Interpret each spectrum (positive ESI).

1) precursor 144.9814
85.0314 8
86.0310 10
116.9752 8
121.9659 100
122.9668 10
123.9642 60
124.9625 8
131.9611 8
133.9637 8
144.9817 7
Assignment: Reads as inorganic or metal-containing ion. tR 7.7 min.

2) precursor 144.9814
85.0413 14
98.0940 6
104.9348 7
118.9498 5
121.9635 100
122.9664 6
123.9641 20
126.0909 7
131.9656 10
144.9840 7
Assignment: Ion formula probably C2H7ClO3P+. A better scan would help confirm this. Some main peaks are unassigned, so the spectrum may be mixed. tR 7.7 min.

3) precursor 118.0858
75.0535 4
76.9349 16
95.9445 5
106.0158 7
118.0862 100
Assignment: Ion formula probably C5H12NO2+. tR 7.8 min.

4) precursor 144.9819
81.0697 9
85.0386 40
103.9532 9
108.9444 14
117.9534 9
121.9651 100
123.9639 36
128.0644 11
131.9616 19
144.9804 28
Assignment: Reads as inorganic or metal-containing ion. tR 7.8 min.

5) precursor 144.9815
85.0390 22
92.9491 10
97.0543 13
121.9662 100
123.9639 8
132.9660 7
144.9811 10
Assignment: Ion formula probably C5H2N2NaS+. A better scan would help confirm this. Some main peaks are unassigned, so the spectrum may be mixed. tR 7.8 min.

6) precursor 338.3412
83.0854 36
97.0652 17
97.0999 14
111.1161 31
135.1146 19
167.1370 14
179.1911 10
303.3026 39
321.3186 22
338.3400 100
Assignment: Probably FA 22:1 amide, C22H43NO, as [M+H]+. tR 7.9 min.

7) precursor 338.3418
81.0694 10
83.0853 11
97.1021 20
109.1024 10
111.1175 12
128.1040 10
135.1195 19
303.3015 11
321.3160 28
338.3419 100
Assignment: Probably FA 22:1 amide, C22H43NO, as [M+H]+. tR 7.9 min.
Fragment ions: 81.0694 C6H9+ | 83.0853 C6H11+ | 97.1021 C7H13+ | 109.1024 C8H13+ | 111.1175 C8H15+ | 303.3015 C22H39+ | 321.3160 C22H41O+ | 338.3419 C22H44NO+ (precursor)

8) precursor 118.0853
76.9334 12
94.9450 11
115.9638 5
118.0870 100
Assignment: Ion formula probably C5H12NO2+. tR 7.9 min.

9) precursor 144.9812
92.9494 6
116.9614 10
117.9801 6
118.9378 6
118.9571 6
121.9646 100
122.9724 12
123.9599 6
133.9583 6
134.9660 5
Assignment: Reads as inorganic or metal-containing ion. tR 7.9 min.

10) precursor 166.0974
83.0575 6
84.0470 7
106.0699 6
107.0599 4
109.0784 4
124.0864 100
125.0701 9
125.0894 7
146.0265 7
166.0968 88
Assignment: Ion C8H12N3O+, likely [M+H]+ of C8H11N3O; structure open. Class: Organonitrogen compounds. A better scan would help confirm this. tR 8.0 min.
Fragment ions: 124.0864 C6H10N3+ | 125.0701 C6H9N2O+ | 166.0968 C8H12N3O+ (precursor)

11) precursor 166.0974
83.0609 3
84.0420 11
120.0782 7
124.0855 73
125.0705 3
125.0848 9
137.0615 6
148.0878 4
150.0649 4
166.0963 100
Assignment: Ion C8H12N3O+, likely [M+H]+ of C8H11N3O; structure open. tR 8.0 min.
Chance of each structure for C8H11N3O [M+H]+: N-(2,5-dimethylpyrimidin-4-yl)acetamide, CC(=O)Nc1nc(C)ncc1C (in silico), p=0.09 | CC(=O)Nc1cnc(C)nc1C (in silico), p=0.04 | CC(=O)Nc1nc(C)cnc1C (in silico), p=0.04 | not listed, p=0.83
Fragment ions: 83.0609 C4H7N2+ | 124.0855 C6H10N3+ | 148.0878 C8H10N3+ | 150.0649 C7H8N3O+ | 166.0963 C8H12N3O+ (precursor)

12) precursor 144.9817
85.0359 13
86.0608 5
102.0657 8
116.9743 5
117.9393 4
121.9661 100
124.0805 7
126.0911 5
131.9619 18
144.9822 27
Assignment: Reads as inorganic or metal-containing ion. tR 8.2 min.

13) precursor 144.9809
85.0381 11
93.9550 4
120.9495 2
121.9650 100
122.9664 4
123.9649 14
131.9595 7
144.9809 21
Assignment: Ion formula probably C2H7ClO3P+. A better scan would help confirm this. Some main peaks are unassigned, so the spectrum may be mixed. tR 8.2 min.

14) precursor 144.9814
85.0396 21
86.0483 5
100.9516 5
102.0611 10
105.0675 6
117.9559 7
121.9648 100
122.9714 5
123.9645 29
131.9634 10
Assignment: Ion formula probably C2H7ClO3P+. A better scan would help confirm this. Some main peaks are unassigned, so the spectrum may be mixed. tR 8.2 min.

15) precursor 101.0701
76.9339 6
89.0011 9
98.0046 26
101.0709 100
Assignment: Ion formula probably C4H9N2O+. A better scan would help confirm this. tR 8.4 min.

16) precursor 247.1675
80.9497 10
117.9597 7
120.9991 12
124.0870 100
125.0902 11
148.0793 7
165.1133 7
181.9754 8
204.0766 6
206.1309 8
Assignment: Ion formula probably C12H19N6+. A better scan would help confirm this. tR 8.4 min.
Fragment ions: 124.0870 C6H10N3+ | 165.1133 C8H13N4+

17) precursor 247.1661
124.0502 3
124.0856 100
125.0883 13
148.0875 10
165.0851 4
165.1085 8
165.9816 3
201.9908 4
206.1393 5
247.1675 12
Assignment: Composition C12H19N6+; not identified further. A better scan would help confirm this. tR 8.4 min.
Fragment ions: 124.0856 C6H10N3+ | 148.0875 C8H10N3+ | 206.1393 C10H16N5+ | 247.1675 C12H19N6+ (precursor)

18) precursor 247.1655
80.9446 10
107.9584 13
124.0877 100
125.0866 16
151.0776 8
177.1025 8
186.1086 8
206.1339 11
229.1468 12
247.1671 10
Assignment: Composition C12H19N6+; not identified further. A better scan would help confirm this. tR 8.5 min.
Fragment ions: 124.0877 C6H10N3+ | 247.1671 C12H19N6+ (precursor)

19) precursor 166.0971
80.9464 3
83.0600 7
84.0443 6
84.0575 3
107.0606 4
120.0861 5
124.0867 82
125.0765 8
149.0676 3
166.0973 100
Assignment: Ion C8H12N3O+, likely [M+H]+ of C8H11N3O; structure open. A better scan would help confirm this. tR 8.5 min.
Chance of each structure for C8H11N3O [M+H]+: CC(=O)Nc1ccc(C)c(N)n1 (in silico), p=0.07 | CC(=O)Nc1cc(C)cc(N)n1 (in silico), p=0.03 | CC(=O)Nc1nc(N)ccc1C (in silico), p=0.03 | not listed, p=0.87
Fragment ions: 83.0600 C4H7N2+ | 84.0443 C4H6NO+ | 107.0606 C6H7N2+ | 124.0867 C6H10N3+ | 166.0973 C8H12N3O+ (precursor)

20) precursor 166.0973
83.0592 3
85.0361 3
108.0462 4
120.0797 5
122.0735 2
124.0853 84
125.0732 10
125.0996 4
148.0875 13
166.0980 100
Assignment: Ion C8H12N3O+, likely [M+H]+ of C8H11N3O; structure open. tR 8.5 min.
Chance of each structure for C8H11N3O [M+H]+: CC(=O)Nc1ccc(C)c(N)n1 (in silico), p=0.08 | CC(=O)Nc1cc(C)cc(N)n1 (in silico), p=0.04 | CC(=O)Nc1nc(N)ccc1C (in silico), p=0.03 | not listed, p=0.85
Fragment ions: 124.0853 C6H10N3+ | 148.0875 C8H10N3+ | 166.0980 C8H12N3O+ (precursor)

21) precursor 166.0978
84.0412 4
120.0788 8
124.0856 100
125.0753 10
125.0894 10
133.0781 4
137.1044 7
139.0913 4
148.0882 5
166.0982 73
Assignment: Ion C8H12N3O+, likely [M+H]+ of C8H11N3O; structure open. A better scan would help confirm this. tR 8.5 min.
Chance of each structure for C8H11N3O [M+H]+: N-(2,4-diaminophenyl)acetamide, CC(=O)Nc1ccc(N)cc1N, p=0.10 | not listed, p=0.90
Fragment ions: 124.0856 C6H10N3+ | 148.0882 C8H10N3+ | 166.0982 C8H12N3O+ (precursor)

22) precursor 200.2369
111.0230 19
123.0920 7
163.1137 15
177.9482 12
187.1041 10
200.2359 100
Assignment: Ion formula probably C13H30N+. tR 8.6 min.

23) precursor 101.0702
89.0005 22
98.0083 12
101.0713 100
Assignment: Ion formula probably C4H9N2O+. A better scan would help confirm this. tR 8.6 min.

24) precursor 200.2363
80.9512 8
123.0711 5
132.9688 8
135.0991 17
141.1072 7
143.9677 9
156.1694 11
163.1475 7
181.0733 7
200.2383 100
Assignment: Ion formula probably C13H30N+. A better scan would help confirm this. tR 8.6 min.

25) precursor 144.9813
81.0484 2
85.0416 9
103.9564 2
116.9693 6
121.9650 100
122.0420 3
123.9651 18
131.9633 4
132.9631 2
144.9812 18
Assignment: Reads as inorganic or metal-containing ion. A better scan would help confirm this. tR 8.7 min.

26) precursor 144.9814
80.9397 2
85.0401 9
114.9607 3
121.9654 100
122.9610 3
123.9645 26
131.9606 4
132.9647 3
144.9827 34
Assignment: Reads as inorganic or metal-containing ion. A better scan would help confirm this. tR 8.8 min.

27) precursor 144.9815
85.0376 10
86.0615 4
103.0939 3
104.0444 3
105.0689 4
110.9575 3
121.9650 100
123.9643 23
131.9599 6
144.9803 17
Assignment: Reads as inorganic or metal-containing ion. tR 8.8 min.

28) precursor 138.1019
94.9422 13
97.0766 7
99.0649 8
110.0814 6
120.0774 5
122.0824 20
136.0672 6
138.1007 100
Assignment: Ion formula probably C7H12N3+. A better scan would help confirm this. tR 8.8 min.

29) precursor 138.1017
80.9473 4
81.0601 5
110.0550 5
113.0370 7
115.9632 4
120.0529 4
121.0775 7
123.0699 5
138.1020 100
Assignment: Composition C7H12N3+; not identified further. A better scan would help confirm this. tR 8.9 min.

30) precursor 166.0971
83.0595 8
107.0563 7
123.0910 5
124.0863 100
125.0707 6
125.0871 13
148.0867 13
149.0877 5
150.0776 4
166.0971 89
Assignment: Ion C8H12N3O+, likely [M+H]+ of C8H11N3O; structure open. tR 9.0 min.
Chance of each structure for C8H11N3O [M+H]+: N-(2,5-dimethylpyrimidin-4-yl)acetamide, CC(=O)Nc1nc(C)ncc1C (in silico), p=0.09 | CC(=O)Nc1cnc(C)nc1C (in silico), p=0.04 | CC(=O)Nc1nc(C)cnc1C (in silico), p=0.04 | not listed, p=0.83
Fragment ions: 83.0595 C4H7N2+ | 123.0910 C7H11N2+ | 124.0863 C6H10N3+ | 125.0707 C6H9N2O+ | 148.0867 C8H10N3+ | 166.0971 C8H12N3O+ (precursor)

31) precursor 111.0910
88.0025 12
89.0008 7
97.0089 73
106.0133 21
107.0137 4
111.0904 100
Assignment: Ion formula probably C6H11N2+. A better scan would help confirm this. tR 9.1 min.

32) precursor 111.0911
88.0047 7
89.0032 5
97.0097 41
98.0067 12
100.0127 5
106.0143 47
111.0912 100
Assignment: Ion formula probably C6H11N2+. A better scan would help confirm this. tR 9.1 min.

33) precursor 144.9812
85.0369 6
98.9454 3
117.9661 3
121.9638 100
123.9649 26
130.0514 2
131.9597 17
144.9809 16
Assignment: Reads as inorganic or metal-containing ion. tR 9.3 min.

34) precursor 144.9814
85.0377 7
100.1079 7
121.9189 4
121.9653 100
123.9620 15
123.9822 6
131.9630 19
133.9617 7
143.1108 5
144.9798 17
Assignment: Reads as inorganic or metal-containing ion. tR 9.3 min.

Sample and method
Source given for the study: Escherichia coli
Mass spectrometer: maXis 4G
Material: culture supernatant
Medium: tryptic soy broth
Extract: solid-phase extraction, methanol eluate
Data set: AMG Bloom Attack
MassIVE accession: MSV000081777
